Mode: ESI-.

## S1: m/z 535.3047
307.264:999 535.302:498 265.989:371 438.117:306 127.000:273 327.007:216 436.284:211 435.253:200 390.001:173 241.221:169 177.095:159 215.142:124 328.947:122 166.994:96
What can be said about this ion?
Tentatively the lipid LPG 20:2 (C26H49O9P, [M-H]-). The spectrum may be mixed. Elutes at 5.3 min. Collision energy 20.

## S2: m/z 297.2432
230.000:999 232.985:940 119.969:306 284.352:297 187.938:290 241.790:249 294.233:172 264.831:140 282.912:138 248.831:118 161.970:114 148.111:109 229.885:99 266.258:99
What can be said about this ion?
Tentative composition C18H33O3-. Some main peaks are unassigned, so the spectrum may be mixed. Elutes at 5.5 min. Collision energy 20.

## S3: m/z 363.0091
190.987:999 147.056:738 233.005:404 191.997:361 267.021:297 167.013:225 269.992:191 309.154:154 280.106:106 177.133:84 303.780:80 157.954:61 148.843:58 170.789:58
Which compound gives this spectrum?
Tentative formulas, best first: C10H13N4O5P2S- (52% of fragment height). Elutes at 6.0 min. Collision energy 40.

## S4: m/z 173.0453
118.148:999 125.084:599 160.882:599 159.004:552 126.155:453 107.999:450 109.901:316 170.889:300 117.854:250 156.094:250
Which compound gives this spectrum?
Tentative composition C7H9O5-. Some main peaks are unassigned, so the spectrum may be mixed. Elutes at 6.3 min. Collision energy 40.

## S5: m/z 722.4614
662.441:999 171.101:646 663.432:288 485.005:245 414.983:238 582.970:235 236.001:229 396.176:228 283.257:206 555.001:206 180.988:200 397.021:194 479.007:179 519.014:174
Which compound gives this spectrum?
Tentative composition C36H69NO11P-. The spectrum may be mixed. Elutes at 7.0 min. Collision energy 20.

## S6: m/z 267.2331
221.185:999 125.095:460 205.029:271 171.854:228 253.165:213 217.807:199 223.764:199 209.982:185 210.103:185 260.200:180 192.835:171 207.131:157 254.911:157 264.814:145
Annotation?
Tentative composition C17H31O2-. Some main peaks are unassigned, so the spectrum may be mixed. Elutes at 6.8 min. Collision energy 40.

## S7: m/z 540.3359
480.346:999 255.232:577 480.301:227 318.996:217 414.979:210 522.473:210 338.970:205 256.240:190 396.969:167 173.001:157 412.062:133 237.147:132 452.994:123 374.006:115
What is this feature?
Tentative composition C29H50NO6S-. Elutes at 6.0 min. Collision energy 20.

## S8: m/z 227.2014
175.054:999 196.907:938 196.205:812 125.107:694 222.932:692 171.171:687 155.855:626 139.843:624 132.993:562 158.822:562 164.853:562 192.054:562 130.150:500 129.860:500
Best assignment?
Tentative composition C14H27O2-. Some main peaks are unassigned, so the spectrum may be mixed. The spectrum may be mixed. Elutes at 5.9 min. Collision energy 40.

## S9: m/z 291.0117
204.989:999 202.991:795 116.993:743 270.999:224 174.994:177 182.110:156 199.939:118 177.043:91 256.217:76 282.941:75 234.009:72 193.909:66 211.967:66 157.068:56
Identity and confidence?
Tentative formulas, best first: C9H11N2O5S2- (46% of fragment height). Elutes at 6.7 min. Collision energy 20.

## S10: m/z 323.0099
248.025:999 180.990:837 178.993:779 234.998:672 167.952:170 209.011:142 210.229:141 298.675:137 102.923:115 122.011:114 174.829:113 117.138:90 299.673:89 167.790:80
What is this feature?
Not annotated. Elutes at 7.1 min. Collision energy 40.

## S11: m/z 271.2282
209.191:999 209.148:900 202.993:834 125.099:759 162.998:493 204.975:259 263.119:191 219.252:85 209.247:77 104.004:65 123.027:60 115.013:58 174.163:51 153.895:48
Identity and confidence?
Tentative composition C16H31O3-. Some main peaks are unassigned, so the spectrum may be mixed. Elutes at 5.4 min. Collision energy 20.

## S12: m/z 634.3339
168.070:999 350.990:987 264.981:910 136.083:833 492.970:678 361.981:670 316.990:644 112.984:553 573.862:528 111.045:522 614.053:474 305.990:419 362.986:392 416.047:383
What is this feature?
Tentative composition C28H54NNaO11P-. This ion alone may not settle the call. Some main peaks are unassigned, so the spectrum may be mixed. Elutes at 5.3 min. Collision energy 40.

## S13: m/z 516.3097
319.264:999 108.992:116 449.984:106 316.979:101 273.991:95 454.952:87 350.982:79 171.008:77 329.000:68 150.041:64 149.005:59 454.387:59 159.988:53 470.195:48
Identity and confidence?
Tentative formulas, best first: C26H47NO7P- (36% of fragment height). Elutes at 5.3 min. Collision energy 20.

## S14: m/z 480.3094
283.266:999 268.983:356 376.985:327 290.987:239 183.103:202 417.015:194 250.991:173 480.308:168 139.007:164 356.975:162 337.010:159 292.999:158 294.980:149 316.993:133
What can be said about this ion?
Tentative composition C23H47NO7P-. Some main peaks are unassigned, so the spectrum may be mixed. Elutes at 7.5 min. Collision energy 20.

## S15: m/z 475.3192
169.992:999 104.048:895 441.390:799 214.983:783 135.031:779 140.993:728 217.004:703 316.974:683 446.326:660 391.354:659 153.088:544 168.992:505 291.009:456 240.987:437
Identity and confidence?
Unassigned. Elutes at 6.1 min. Collision energy 40.

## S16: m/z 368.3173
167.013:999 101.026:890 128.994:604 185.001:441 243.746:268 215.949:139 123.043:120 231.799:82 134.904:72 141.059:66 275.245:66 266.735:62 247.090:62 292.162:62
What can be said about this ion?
Tentative composition C22H42NO3-. The spectrum may be mixed. Elutes at 7.2 min. Collision energy 40.

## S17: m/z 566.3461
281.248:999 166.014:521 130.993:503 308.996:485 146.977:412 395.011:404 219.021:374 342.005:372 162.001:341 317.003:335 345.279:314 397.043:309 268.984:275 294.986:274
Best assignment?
Tentative composition C27H53NO9P-. Elutes at 6.1 min. Collision energy 40.

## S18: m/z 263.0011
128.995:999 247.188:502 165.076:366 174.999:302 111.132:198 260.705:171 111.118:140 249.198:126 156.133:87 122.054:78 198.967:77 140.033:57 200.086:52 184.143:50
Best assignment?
No annotation. Elutes at 7.3 min. Collision energy 40.

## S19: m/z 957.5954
478.292:999[C23H45NO7P-] 281.247:103[C18H33O2-] 479.299:55 601.983:52 594.505:42 401.355:40 185.005:39 362.995:38 771.995:37 717.018:34 580.989:34 271.017:33 196.038:29 573.396:26
Annotation?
Tentative composition C46H91N2O14P2-. A better scan would help confirm this. Elutes at 5.3 min. Collision energy 20.

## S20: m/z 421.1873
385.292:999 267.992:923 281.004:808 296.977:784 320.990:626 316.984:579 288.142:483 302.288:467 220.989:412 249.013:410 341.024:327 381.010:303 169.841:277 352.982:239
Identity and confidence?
Unassigned. The spectrum may be mixed. Elutes at 6.6 min. Collision energy 20.

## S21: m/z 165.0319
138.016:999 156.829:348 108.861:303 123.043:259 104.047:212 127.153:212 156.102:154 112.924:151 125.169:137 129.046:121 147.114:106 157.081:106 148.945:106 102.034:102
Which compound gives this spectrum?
No confident match or formula. Elutes at 7.2 min. Collision energy 20.

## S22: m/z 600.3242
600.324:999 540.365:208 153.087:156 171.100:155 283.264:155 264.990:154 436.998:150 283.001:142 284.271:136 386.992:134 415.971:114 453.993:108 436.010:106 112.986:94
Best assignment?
Tentative composition C27H52O12P-. What was isolated is the M+1 isotope of that ion. The spectrum may be mixed. Elutes at 5.9 min. Collision energy 20.

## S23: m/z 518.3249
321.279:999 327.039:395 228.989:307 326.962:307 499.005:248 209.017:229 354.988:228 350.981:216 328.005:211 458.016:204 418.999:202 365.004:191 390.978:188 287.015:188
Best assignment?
Tentative composition C26H49NO7P-. Some main peaks are unassigned, so the spectrum may be mixed. The spectrum may be mixed. Elutes at 6.1 min. Collision energy 20.

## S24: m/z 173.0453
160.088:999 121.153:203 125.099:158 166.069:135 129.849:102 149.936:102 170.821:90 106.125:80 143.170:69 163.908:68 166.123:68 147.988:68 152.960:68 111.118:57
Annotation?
No annotation. Elutes at 5.8 min. Collision energy 40.

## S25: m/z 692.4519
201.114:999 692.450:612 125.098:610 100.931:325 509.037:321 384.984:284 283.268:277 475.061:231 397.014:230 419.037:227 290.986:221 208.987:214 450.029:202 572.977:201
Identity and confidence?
Tentative composition C35H67NO10P-. Some main peaks are unassigned, so the spectrum may be mixed. The spectrum may be mixed. Elutes at 6.5 min. Collision energy 20.

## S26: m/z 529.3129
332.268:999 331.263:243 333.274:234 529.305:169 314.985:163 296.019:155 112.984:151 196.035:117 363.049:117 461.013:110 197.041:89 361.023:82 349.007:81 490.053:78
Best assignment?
Tentative composition C27H47NO7P-. What was isolated is the M+1 isotope of that ion. Elutes at 5.2 min. Collision energy 20.

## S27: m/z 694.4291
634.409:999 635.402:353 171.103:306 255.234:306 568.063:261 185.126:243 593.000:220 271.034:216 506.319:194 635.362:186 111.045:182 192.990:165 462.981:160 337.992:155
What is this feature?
Tentative composition C34H65NO11P-. Elutes at 5.6 min. Collision energy 20.

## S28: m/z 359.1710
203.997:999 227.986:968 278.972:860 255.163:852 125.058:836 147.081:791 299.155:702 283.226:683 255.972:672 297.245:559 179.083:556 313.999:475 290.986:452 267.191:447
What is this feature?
Tentative composition C17H27O8-. Some main peaks are unassigned, so the spectrum may be mixed. The spectrum may be mixed. Elutes at 7.4 min. Collision energy 20.

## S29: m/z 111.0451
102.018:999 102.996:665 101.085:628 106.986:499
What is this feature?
Tentative composition C6H7O2-. Some main peaks are unassigned, so the spectrum may be mixed. Elutes at 7.4 min. Collision energy 20.

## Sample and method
Instrument: Agilent 6560 Ion Mobility
Run type: pooled QC
Method: negative mode, DDA, reversed phase lipidomics
Run details: material: Kidney; chromatography: Reversed phase; Thermo Hypersil GOLD aQ (100 x 2.1mm,1.9um)
Dataset: Hypertonic stress promotes intracellular lipid accumulation via glutamine anaplerosis
